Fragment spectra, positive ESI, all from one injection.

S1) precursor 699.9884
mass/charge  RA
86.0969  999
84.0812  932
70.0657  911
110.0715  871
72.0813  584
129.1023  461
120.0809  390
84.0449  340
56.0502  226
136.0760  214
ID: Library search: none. No confident formula. Fragments with one fitting formula: 120.0809 C8H10N+, 110.0715 C5H8N3+, 86.0969 C5H12N+, 84.0812 C5H10N+, 84.0449 C4H6NO+, 72.0813 C4H10N+, 70.0657 C4H8N+, 56.0502 C3H6N+. tR 6.0 min.

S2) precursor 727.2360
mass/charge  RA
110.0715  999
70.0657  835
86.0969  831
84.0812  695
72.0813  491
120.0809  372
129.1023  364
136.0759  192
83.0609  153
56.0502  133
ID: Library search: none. No confident formula. Fragments with one fitting formula: 120.0809 C8H10N+, 110.0715 C5H8N3+, 86.0969 C5H12N+, 84.0812 C5H10N+, 83.0609 C4H7N2+, 72.0813 C4H10N+, 70.0657 C4H8N+, 56.0502 C3H6N+. tR 6.1 min.

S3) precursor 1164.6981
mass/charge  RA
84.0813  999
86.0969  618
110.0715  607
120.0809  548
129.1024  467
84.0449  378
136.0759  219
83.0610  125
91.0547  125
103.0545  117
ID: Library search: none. No confident formula. Fragments with one fitting formula: 120.0809 C8H10N+, 110.0715 C5H8N3+, 103.0545 C8H7+, 91.0547 C7H7+, 86.0969 C5H12N+, 84.0813 C5H10N+, 84.0449 C4H6NO+, 83.0610 C4H7N2+. tR 6.1 min.

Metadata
Organism: Golden Syrian hamster
Instrument: Q Exactive Plus
Study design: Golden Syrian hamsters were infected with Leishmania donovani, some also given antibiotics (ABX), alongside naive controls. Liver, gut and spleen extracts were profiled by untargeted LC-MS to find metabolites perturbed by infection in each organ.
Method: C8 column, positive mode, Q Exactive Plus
Material: spleen
Health: infected with Leishmania donovani
Treatment: antibiotics
Data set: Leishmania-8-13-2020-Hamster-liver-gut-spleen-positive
